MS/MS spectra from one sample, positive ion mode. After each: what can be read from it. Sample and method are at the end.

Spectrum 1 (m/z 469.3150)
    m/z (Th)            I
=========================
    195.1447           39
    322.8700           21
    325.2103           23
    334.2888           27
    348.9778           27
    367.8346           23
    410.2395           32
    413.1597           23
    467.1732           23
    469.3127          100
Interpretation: Tentative composition C24H46NaO7+. This ion alone may not settle the call. Some main peaks are unassigned, so the spectrum may be mixed. Retention 457 s.

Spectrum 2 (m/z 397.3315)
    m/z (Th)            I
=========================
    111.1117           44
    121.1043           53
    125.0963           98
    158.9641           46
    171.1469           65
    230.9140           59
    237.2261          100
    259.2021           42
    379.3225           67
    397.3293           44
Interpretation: Tentative composition C24H45O4+. Some main peaks are unassigned, so the spectrum may be mixed. Retention 501 s.

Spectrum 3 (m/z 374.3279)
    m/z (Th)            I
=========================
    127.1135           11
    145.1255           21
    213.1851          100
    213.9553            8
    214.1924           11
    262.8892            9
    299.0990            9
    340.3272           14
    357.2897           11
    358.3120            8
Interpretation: Tentative composition C21H44NO4+. This scan alone may not settle the call. Estimated probability 0.78. Retention 505 s.
Annotated peaks: 213.1851 C13H25O2+ (C8H19NO2 lost)

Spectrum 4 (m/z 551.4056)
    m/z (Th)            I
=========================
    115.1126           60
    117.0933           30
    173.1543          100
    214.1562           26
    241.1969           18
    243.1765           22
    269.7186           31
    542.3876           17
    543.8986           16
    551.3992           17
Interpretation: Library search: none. Formula: undetermined. Low-mass fragments fit 115.1126 C7H15O+. Retention 525 s.

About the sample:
Sample origin: Homo sapiens
MS platform: maXis
Sample metadata: time: week 9; treatment: personal products resumed; clinical group: healthy; material: skin swab, Armpit; method: C18 positive ESI, maXis Q-TOF
Dataset: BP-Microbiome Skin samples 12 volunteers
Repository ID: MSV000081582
